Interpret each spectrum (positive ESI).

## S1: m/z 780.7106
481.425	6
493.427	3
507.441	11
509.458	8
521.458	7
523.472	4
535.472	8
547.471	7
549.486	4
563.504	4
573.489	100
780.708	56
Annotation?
Ion formula C48H94NO6+; adduct and structure open. Much of the strong signal is not assigned to this ion. Eluted at 9.9 min.

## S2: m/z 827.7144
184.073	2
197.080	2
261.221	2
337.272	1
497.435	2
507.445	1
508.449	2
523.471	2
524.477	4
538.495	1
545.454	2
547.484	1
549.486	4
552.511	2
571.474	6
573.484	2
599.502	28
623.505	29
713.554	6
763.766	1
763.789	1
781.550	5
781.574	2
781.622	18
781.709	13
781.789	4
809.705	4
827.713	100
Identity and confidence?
Tentative composition C53H95O6+. Eluted at 10.0 min.

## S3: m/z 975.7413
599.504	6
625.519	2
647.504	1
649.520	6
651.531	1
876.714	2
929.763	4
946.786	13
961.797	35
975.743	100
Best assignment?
Ion formula C63H100NaO6+; adduct and structure open. Another ion of the same compound would help confirm this. Eluted at 10.0 min.

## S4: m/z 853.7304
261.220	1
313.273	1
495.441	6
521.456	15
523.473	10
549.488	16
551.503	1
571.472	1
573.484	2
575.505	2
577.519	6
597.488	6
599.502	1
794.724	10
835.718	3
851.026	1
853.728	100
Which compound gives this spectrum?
Tentative composition C55H97O6+. Eluted at 10.0 min.
Peaks: 853.728: C55H97O6+ (precursor); 835.718: C55H95O5+ (loss of H2O); 599.502: C39H67O4+; 597.488: C39H65O4+; 577.519: C37H69O4+; 575.505: C37H67O4+; 571.472: C37H63O4+; 551.503: C35H67O4+; 549.488: C35H65O4+; 523.473: C33H63O4+; 521.456: C33H61O4+; 495.441: C31H59O4+; 261.220: C18H29O+

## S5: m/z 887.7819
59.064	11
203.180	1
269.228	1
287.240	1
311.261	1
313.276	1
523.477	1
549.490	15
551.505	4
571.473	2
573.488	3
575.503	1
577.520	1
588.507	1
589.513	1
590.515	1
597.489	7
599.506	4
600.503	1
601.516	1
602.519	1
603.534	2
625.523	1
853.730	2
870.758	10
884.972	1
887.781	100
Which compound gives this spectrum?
Tentative composition C55H103N2O6+. (p = 0.67). Eluted at 10.1 min.
Peaks: 887.781: C55H103N2O6+ (precursor); 870.758: C55H100NO6+ (loss of NH3); 601.516: C34H69N2O6+; 599.506: C39H67O4+; 590.515: C37H68NO4+; 589.513: C33H69N2O6+; 571.473: C37H63O4+; 551.505: C35H67O4+; 549.490: C35H65O4+; 269.228: C20H29+

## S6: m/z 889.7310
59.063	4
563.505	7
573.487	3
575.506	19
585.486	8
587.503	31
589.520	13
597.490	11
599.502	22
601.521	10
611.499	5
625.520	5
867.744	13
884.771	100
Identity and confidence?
Ion formula C56H98NaO6+; adduct and structure open. Another ion of the same compound would help confirm this. Eluted at 10.1 min.

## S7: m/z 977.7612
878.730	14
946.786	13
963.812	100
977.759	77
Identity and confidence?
Tentative composition C63H102NaO6+. Another ion of the same compound would help confirm this. Much of the strong signal is not assigned to this ion. Eluted at 10.2 min.

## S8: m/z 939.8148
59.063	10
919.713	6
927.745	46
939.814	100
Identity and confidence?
Ion formula C59H107N2O6+; adduct and structure open. Another ion of the same compound would help confirm this. Eluted at 10.2 min.

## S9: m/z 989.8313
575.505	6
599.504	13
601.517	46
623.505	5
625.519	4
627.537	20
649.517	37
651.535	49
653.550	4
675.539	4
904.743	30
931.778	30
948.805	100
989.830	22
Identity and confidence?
Tentative composition C63H109N2O6+. Another ion of the same compound would help confirm this. (p = 0.66). Eluted at 10.2 min.
Peaks: 989.830: C63H109N2O6+ (precursor); 948.805: C61H106NO6+ (loss of C2H3N); 931.778: C61H103O6+ (loss of C2H6N2); 675.539: C45H71O4+; 627.537: C41H71O4+; 623.505: C41H67O4+; 599.504: C39H67O4+; 575.505: C37H67O4+

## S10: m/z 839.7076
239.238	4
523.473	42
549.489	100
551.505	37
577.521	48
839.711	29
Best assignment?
Tentative composition C52H96NaO6+. Eluted at 10.3 min.

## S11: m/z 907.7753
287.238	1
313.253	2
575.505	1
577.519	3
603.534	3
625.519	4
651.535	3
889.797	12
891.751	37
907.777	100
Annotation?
Tentative composition C59H103O6+. Another ion of the same compound would help confirm this. Eluted at 10.3 min.

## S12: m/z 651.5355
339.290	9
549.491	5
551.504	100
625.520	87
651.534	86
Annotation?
Likely inorganic or metal-containing ion. (p = 0.80). Eluted at 10.3 min.

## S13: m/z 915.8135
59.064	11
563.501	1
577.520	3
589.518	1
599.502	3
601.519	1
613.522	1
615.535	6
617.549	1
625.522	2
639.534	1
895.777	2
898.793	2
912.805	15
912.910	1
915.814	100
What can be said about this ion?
Tentative composition C57H107N2O6+. Another ion of the same compound would help confirm this. Eluted at 10.3 min.

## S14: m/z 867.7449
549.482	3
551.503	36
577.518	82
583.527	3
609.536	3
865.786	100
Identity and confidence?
Ion formula C54H100NaO6+; adduct and structure open. Likely class: Glycerolipids. Another ion of the same compound would help confirm this. (p = 0.97). Eluted at 10.5 min.

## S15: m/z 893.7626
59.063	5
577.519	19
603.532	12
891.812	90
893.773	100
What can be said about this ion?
Tentative composition C56H102NaO6+. Another ion of the same compound would help confirm this. Eluted at 10.5 min.

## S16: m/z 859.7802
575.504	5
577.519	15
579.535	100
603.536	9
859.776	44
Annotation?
C55H103O6+; most likely C55H102O6 as [M+H]+. No structure assigned. (p = 0.85). Eluted at 10.6 min.
Peaks: 859.776: C55H103O6+ (precursor); 603.536: C39H71O4+; 579.535: C37H71O4+; 577.519: C37H69O4+; 575.504: C37H67O4+

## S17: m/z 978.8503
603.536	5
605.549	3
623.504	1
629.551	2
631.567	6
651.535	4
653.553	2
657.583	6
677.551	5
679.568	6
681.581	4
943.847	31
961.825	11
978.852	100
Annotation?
Tentative composition C63H112NO6+. Likely class: Glycerolipids. (p = 0.69). Eluted at 10.6 min.
Peaks: 978.852: C63H112NO6+ (precursor); 961.825: C63H109O6+ (loss of NH3); 681.581: C45H77O4+; 679.568: C45H75O4+; 677.551: C45H73O4+; 657.583: C43H77O4+; 653.553: C43H73O4+; 651.535: C43H71O4+; 631.567: C41H75O4+; 629.551: C41H73O4+; 605.549: C39H73O4+; 603.536: C39H71O4+

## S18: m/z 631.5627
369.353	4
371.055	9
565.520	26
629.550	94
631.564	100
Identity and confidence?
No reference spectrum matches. Formula candidates: C36H75N2O6+, score 0.29. Eluted at 10.7 min.

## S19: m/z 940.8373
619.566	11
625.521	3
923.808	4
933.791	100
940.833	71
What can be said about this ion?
Tentative composition C60H110NO6+. Much of the strong signal is not assigned to this ion. Eluted at 10.7 min.

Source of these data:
Sample origin: Rattus norvegicus
Preparation in this study: Lipid extraction from supraspinatus muscle.
Study design: Rats received bilateral rotator cuff tears of the supraspinatus muscle. Muscle lipidomes were profiled at 0, 10, 30 and 60 days after surgery to follow changes over time.
Run details: setting: right shoulder; material: supraspinatus muscle; health: rotator cuff tear; time: 30 days after surgery
Project: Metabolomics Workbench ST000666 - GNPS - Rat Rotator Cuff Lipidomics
